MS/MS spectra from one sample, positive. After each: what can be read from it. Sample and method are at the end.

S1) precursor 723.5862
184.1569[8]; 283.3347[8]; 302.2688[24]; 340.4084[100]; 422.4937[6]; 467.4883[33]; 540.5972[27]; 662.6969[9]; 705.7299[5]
Ion formula probably C42H79N2O7+. A better scan would help confirm this. Much of the strong signal is not assigned to this ion. RT 52.0 min.

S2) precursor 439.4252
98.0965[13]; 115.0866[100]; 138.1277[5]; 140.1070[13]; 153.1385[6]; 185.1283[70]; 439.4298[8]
Ranked ion formulas (unconfirmed): C27H55N2O2+ (score 0.72, explains 100%). The first would be C27H54N2O2 as [M+H]+. If C27H55N2O2+: fragment formulas: 185.1283 C9H17N2O2+, 153.1385 C9H17N2+, 140.1070 C8H14NO+, 138.1277 C9H16N+, 115.0866 C5H11N2O+, 98.0965 C6H12N+. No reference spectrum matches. RT 52.1 min.

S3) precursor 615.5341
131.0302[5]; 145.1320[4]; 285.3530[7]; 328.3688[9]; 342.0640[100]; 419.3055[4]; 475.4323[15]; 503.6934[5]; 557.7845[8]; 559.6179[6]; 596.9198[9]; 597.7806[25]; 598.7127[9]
Ion formula probably C40H71O4+. A better scan would help confirm this. Much of the strong signal is not assigned to this ion. RT 52.1 min.

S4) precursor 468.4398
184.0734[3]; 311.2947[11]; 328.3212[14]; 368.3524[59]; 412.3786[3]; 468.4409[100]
[M+H]+ of C29H57NO3; probably CCCCCCCCCCCCCCCCCC(=O)OCCN1C(C)(C)CC(O)CC1(C)C or a near isomer. Confidence 0.74. RT 52.1 min.
Candidates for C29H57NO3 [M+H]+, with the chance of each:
- CCCCCCCCCCCCCCCCCC(=O)OCCN1C(C)(C)CC(O)CC1(C)C: 0.74
- other: 0.26
Peak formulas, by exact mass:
- 468.4409: C29H58NO3+ (precursor)
- 412.3786: C25H50NO3+ loss of C4H8
- 368.3524: C23H46NO2+ loss of C6H12O
- 328.3212: C20H42NO2+ loss of C9H16O
- 311.2947: C20H39O2+ loss of C9H19NO

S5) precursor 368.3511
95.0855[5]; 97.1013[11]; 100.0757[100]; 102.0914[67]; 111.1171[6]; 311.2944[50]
Likely formula C23H45NO2 ([M+H]+, ion C23H46NO2+). Confidence 0.75. RT 52.2 min.
Peak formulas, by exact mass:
- 311.2944: C20H39O2+ loss of C3H7N
- 111.1171: C8H15+
- 102.0914: C5H12NO+
- 100.0757: C5H10NO+
- 97.1013: C7H13+
- 95.0855: C7H11+

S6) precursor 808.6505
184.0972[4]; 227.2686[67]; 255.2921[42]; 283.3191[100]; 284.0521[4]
Composition C44H90NO11+; not identified further. A better scan would help confirm this. Much of the strong signal is not assigned to this ion. RT 52.2 min.

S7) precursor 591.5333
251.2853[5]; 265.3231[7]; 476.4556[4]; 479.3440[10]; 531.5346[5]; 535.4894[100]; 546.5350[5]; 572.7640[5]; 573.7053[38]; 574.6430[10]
Ion formula probably C38H71O4+. RT 52.4 min.

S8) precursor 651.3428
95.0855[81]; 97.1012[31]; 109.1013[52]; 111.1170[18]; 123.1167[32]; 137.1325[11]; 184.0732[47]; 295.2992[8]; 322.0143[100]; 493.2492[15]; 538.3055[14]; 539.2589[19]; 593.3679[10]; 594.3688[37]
By mass alone: 137.1325 C10H17+, 123.1167 C9H15+, 111.1170 C8H15+, 109.1013 C8H13+, 97.1012 C7H13+, 95.0855 C7H11+. No formula scored well. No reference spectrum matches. RT 52.7 min.

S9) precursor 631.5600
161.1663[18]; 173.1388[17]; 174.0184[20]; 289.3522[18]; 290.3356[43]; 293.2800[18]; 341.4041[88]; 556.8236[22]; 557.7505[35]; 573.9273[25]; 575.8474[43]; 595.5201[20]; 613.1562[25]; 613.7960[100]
By mass alone: 173.1388 C7H17N4O+. No formula scored well. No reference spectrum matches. RT 52.9 min.

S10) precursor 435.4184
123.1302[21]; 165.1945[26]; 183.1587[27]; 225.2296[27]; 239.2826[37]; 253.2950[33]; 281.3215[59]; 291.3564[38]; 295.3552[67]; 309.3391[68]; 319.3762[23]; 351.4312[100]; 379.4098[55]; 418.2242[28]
Composition C29H55O2+; not identified further. A better scan would help confirm this. Much of the strong signal is not assigned to this ion. RT 53.1 min.

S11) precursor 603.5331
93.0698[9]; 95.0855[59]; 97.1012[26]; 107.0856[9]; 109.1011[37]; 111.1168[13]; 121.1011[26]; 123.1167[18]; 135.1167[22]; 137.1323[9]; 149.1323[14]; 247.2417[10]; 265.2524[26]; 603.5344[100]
Likely formula C39H72O5 ([M+H-H2O]+, ion C39H71O4+). Likely class: Glycerolipids. Confidence 0.90. RT 53.2 min.
Peak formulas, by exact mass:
- 603.5344: C39H71O4+ (precursor)
- 265.2524: C18H33O+
- 247.2417: C18H31+
- 149.1323: C11H17+
- 137.1323: C10H17+
- 135.1167: C10H15+
- 123.1167: C9H15+
- 121.1011: C9H13+
- 111.1168: C8H15+
- 109.1011: C8H13+
- 107.0856: C8H11+
- 97.1012: C7H13+
- 95.0855: C7H11+
- 93.0698: C7H9+

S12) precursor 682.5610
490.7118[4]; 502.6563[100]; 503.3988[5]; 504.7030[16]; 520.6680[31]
Composition C40H76NO7+; not identified further. A better scan would help confirm this. Much of the strong signal is not assigned to this ion. RT 53.3 min.

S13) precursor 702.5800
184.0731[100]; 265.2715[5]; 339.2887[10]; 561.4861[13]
Ranked ion formulas (unconfirmed): C40H81NO6P+ (score 0.57, explains 62%). The first would be C40H80NO6P as [M+H]+. If C40H81NO6P+: main product ions: 339.2887 C21H39O3+, 184.0731 C5H15NO4P+. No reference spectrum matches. RT 53.4 min.

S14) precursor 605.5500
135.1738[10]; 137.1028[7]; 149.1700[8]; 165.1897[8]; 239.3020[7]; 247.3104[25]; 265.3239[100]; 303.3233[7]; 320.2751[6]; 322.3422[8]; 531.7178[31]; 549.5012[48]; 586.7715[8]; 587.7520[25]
Composition C39H73O4+; not identified further. A better scan would help confirm this. RT 53.5 min.

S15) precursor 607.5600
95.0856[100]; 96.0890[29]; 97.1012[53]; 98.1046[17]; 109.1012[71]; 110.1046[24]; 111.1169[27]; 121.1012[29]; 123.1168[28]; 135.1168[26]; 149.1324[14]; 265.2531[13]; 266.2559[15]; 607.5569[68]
By mass alone: 149.1324 C11H17+, 135.1168 C10H15+, 123.1168 C9H15+, 121.1012 C9H13+, 111.1169 C8H15+, 109.1012 C8H13+, 97.1012 C7H13+, 95.0856 C7H11+. No formula scored well. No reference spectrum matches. RT 53.7 min.

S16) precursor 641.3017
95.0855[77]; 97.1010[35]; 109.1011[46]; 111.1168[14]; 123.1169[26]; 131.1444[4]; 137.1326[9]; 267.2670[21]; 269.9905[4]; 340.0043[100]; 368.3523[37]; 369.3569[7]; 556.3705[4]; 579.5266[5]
By mass alone: 137.1326 C10H17+, 123.1169 C9H15+, 111.1168 C8H15+, 109.1011 C8H13+, 97.1010 C7H13+, 95.0855 C7H11+. No formula scored well. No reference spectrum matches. RT 53.8 min.

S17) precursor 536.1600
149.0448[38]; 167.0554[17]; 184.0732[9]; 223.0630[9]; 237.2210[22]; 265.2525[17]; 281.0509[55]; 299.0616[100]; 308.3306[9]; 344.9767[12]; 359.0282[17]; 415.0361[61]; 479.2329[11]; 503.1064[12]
No formula scored well. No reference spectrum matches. RT 54.3 min.

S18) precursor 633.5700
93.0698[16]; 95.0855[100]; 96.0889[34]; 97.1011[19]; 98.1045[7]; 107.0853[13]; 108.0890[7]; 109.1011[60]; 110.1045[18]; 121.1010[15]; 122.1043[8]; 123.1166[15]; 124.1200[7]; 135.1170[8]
By mass alone: 135.1170 C10H15+, 123.1166 C9H15+, 121.1010 C9H13+, 109.1011 C8H13+, 107.0853 C8H11+, 97.1011 C7H13+, 95.0855 C7H11+, 93.0698 C7H9+. No formula scored well. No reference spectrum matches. RT 54.4 min.

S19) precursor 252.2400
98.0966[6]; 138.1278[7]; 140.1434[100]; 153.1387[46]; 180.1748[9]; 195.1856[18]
No formula scored well. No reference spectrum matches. RT 54.6 min.

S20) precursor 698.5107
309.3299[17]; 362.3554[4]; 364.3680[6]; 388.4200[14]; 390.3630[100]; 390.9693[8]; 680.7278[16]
Composition C39H73NO7P+; not identified further. A better scan would help confirm this. Confidence 0.98. RT 54.7 min.

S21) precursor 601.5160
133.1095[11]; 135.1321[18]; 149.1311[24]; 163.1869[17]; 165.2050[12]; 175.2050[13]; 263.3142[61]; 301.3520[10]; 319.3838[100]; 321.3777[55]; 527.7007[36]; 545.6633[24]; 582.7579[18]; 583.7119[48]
Ion formula probably C39H69O4+. A better scan would help confirm this. RT 55.1 min.

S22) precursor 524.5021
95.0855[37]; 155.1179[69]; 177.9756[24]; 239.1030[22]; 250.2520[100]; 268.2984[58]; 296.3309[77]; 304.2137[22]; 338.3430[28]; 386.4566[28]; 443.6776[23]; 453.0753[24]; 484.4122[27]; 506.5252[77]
Tentatively the lipid Cer 33:1;O2 (C33H65NO3, [M+H]+). RT 55.2 min.

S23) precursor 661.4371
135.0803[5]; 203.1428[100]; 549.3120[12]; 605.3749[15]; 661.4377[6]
Ion formula probably C42H62O4P+. Confidence 0.66. RT 55.2 min.
Candidates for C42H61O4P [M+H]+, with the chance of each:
- Cc1cc(CCCOp2oc3c(C(C)(C)C)cc(C(C)(C)C)cc3c3cc(C(C)(C)C)cc(C(C)(C)C)c3o2)cc(C(C)(C)C)c1O: 0.43
- other: 0.57
Peak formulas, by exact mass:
- 661.4377: C42H62O4P+ (precursor)
- 605.3749: C38H54O4P+ loss of C4H8
- 549.3120: C34H46O4P+ loss of C8H16
- 203.1428: C14H19O+
- 135.0803: C9H11O+

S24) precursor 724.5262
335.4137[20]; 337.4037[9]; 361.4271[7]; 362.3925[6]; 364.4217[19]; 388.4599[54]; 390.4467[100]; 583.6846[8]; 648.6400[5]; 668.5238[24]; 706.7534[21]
Ion formula probably C41H75NO7P+. Much of the strong signal is not assigned to this ion. RT 55.5 min.

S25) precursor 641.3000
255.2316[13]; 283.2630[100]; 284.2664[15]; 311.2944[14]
Ranked ion formulas (unconfirmed): C28H49O16+ (score 0.34, explains 69%). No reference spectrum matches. RT 55.8 min.

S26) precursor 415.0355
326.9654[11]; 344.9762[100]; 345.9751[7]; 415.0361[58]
Reads as inorganic or metal-containing ion. Confidence 0.80. RT 56.2 min.

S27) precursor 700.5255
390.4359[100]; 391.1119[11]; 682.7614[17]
Ion formula probably C39H75NO7P+. RT 56.3 min.

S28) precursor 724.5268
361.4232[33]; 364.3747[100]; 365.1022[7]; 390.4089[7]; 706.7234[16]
Composition C41H75NO7P+; not identified further. A better scan would help confirm this. Much of the strong signal is not assigned to this ion. RT 56.5 min.

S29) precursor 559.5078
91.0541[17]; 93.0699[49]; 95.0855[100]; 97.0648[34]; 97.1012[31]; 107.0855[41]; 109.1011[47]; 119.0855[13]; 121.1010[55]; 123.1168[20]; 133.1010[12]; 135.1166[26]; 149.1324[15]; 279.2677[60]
Ion formula probably C37H67O3+. This ion alone may not settle the call. Confidence 0.76. RT 56.6 min.
Peak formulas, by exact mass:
- 279.2677: C19H35O+
- 149.1324: C11H17+
- 135.1166: C10H15+
- 133.1010: C10H13+
- 123.1168: C9H15+
- 121.1010: C9H13+
- 119.0855: C9H11+
- 109.1011: C8H13+
- 107.0855: C8H11+
- 97.1012: C7H13+
- 97.0648: C6H9O+
- 95.0855: C7H11+
- 93.0699: C7H9+
- 91.0541: C7H7+

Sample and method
Organism: Homo sapiens
MS platform: LTQ Orbitrap Velos
Study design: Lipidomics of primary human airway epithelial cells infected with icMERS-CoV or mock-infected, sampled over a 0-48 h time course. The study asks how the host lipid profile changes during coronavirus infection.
Treatment: mock infection
Method: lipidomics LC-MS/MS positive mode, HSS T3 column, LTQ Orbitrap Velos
Time: 48 h
Material: primary human airway epithelial cells
Title: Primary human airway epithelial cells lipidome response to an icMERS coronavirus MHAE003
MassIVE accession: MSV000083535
